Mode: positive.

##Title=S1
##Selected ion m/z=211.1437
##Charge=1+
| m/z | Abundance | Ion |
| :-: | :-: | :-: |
| 211.1443 | 100 | C11H19N2O2+ (precursor) |
| 205.9272 | 30 |  |
| 193.1210 | 7 |  |
| 187.9165 | 39 |  |
| 183.1496 | 11 | C10H19N2O+ |
| 151.1115 | 7 | C10H15O+ |
| 149.0597 | 48 |  |
| 147.1170 | 7 |  |
| 140.1266 | 8 |  |
| 138.1280 | 9 | C9H16N+ |
| 137.0598 | 9 | C8H9O2+ |
| 114.0916 | 7 | C6H12NO+ |
| 109.1016 | 8 | C8H13+ |
| 105.0699 | 8 | C8H9+ |
| 105.0338 | 60 | C7H5O+ |
| 99.0445 | 8 | C5H7O2+ |
| 98.0600 | 17 | C5H8NO+ |
| 95.0859 | 16 | C7H11+ |
| 95.0494 | 10 | C6H7O+ |
| 93.0702 | 7 | C7H9+ |
| 86.0969 | 37 | C5H12N+ |
| 84.9599 | 10 |  |
| 81.0703 | 20 | C6H9+ |
| 80.9482 | 8 |  |
| 70.0657 | 51 | C4H8N+ |
| 69.0705 | 11 | C5H9+ |
| 67.0548 | 13 | C5H7+ |
| 56.9654 | 10 |  |
Interpretation: Ion formula probably C11H19N2O2+. Eluted at 7.2 min.
Ranked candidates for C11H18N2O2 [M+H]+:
- Cyclo(proline-leucine), CC(C)CC1NC(=O)C2CCCN2C1=O, p=0.11
- something else, p=0.89

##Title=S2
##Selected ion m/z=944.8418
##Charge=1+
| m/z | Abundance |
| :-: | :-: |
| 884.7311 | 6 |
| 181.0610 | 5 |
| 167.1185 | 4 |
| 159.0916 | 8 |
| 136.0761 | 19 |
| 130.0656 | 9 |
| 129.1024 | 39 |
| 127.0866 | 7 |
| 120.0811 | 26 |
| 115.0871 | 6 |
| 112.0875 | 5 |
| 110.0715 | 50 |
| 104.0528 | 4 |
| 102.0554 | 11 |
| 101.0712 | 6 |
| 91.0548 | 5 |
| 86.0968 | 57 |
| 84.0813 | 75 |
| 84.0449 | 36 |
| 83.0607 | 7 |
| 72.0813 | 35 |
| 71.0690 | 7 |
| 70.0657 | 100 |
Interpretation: By mass alone: 159.0916 C10H11N2+, 130.0656 C9H8N+, 120.0811 C8H10N+, 115.0871 C5H11N2O+, 102.0554 C4H8NO2+, 101.0712 C4H9N2O+, 91.0548 C7H7+, 86.0968 C5H12N+, 84.0813 C5H10N+, 84.0449 C4H6NO+, 83.0607 C4H7N2+, 72.0813 C4H10N+, 70.0657 C4H8N+. Possible markers: 120.0811 (phenylalanine immonium), 86.0968 (leucine or isoleucine immonium), 84.0813 (lysine or pipecolate immonium). Formula: undetermined. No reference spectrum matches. Eluted at 6.2 min.

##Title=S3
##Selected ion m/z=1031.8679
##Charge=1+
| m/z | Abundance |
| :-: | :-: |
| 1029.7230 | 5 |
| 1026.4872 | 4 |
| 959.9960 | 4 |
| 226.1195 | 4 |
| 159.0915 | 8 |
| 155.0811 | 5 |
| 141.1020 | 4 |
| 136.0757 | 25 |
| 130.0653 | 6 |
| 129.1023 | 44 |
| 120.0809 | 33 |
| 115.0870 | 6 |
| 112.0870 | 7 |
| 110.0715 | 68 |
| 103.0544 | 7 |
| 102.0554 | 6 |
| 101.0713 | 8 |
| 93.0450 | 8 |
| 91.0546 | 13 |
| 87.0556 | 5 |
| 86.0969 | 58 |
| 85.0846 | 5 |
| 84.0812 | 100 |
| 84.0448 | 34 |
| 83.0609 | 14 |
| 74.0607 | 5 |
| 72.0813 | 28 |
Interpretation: By mass alone: 159.0915 C10H11N2+, 130.0653 C9H8N+, 120.0809 C8H10N+, 115.0870 C5H11N2O+, 112.0870 C5H10N3+, 103.0544 C8H7+, 102.0554 C4H8NO2+, 101.0713 C4H9N2O+, 93.0450 C5H5N2+, 91.0546 C7H7+, 86.0969 C5H12N+, 84.0812 C5H10N+, 84.0448 C4H6NO+, 83.0609 C4H7N2+, 74.0607 C3H8NO+, 72.0813 C4H10N+. Possible markers: 120.0809 (phenylalanine immonium), 86.0969 (leucine or isoleucine immonium), 84.0812 (lysine or pipecolate immonium). Formula: undetermined. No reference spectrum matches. Eluted at 6.1 min.

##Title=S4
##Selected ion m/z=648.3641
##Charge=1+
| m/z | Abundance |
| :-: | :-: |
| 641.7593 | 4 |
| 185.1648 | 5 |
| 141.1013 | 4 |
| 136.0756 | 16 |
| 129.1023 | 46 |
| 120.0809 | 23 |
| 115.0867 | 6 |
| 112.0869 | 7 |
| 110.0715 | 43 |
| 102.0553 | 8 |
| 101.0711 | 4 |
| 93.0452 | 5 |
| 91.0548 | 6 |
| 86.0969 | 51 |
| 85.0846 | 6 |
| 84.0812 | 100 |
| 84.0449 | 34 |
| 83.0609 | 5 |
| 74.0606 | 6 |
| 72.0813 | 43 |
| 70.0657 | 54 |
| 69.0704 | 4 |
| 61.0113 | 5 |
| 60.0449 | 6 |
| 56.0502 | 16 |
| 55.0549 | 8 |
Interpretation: By mass alone: 120.0809 C8H10N+, 115.0867 C5H11N2O+, 112.0869 C5H10N3+, 102.0553 C4H8NO2+, 93.0452 C5H5N2+, 91.0548 C7H7+, 86.0969 C5H12N+, 84.0812 C5H10N+, 84.0449 C4H6NO+, 83.0609 C4H7N2+, 74.0606 C3H8NO+, 72.0813 C4H10N+, 70.0657 C4H8N+, 60.0449 C2H6NO+, 56.0502 C3H6N+, 55.0549 C4H7+. Possible markers: 120.0809 (phenylalanine immonium), 86.0969 (leucine or isoleucine immonium), 84.0812 (lysine or pipecolate immonium). Formula: undetermined. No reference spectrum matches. Eluted at 6.2 min.

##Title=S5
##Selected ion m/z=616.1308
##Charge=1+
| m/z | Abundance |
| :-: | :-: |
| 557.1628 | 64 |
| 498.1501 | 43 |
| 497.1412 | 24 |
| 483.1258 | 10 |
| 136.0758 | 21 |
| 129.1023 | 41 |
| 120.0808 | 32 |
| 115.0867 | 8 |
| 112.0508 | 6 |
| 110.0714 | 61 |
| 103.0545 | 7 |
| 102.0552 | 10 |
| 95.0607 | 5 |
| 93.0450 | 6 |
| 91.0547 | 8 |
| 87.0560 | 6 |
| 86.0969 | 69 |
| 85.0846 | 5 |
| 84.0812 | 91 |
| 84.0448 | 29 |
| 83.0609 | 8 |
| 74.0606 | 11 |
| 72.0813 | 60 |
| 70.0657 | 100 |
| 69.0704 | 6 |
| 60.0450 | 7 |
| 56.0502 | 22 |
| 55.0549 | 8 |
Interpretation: By mass alone: 120.0808 C8H10N+, 115.0867 C5H11N2O+, 110.0714 C5H8N3+, 103.0545 C8H7+, 102.0552 C4H8NO2+, 95.0607 C5H7N2+, 93.0450 C5H5N2+, 91.0547 C7H7+, 87.0560 C3H7N2O+, 86.0969 C5H12N+, 84.0812 C5H10N+, 84.0448 C4H6NO+, 83.0609 C4H7N2+, 74.0606 C3H8NO+, 72.0813 C4H10N+, 70.0657 C4H8N+, 69.0704 C5H9+, 60.0450 C2H6NO+, 56.0502 C3H6N+, 55.0549 C4H7+. Possible markers: 120.0808 (phenylalanine immonium), 110.0714 (histidine immonium), 86.0969 (leucine or isoleucine immonium). Formula: undetermined. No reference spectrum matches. Eluted at 6.1 min.

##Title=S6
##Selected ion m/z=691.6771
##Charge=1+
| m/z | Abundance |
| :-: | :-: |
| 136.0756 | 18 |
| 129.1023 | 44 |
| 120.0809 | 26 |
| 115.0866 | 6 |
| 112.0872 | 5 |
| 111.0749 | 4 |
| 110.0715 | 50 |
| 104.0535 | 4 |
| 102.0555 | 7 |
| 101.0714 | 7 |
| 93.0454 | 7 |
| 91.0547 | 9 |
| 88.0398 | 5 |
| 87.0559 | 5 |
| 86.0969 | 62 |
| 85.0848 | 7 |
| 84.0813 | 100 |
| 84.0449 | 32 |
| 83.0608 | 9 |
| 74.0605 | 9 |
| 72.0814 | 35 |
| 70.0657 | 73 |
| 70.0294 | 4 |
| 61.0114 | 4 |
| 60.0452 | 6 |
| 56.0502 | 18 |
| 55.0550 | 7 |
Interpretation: By mass alone: 120.0809 C8H10N+, 115.0866 C5H11N2O+, 102.0555 C4H8NO2+, 101.0714 C4H9N2O+, 91.0547 C7H7+, 88.0398 C3H6NO2+, 86.0969 C5H12N+, 84.0813 C5H10N+, 84.0449 C4H6NO+, 83.0608 C4H7N2+, 74.0605 C3H8NO+, 72.0814 C4H10N+, 70.0657 C4H8N+, 60.0452 C2H6NO+, 56.0502 C3H6N+, 55.0550 C4H7+. Possible markers: 120.0809 (phenylalanine immonium), 86.0969 (leucine or isoleucine immonium), 84.0813 (lysine or pipecolate immonium). Formula: undetermined. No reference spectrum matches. Eluted at 6.2 min.

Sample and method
Organism or sample type: Golden Syrian hamster
MS platform: Q Exactive Plus
This injection: method: C8 column, positive mode, Q Exactive Plus; health: infected with Leishmania donovani; material: spleen; treatment: antibiotics
Title: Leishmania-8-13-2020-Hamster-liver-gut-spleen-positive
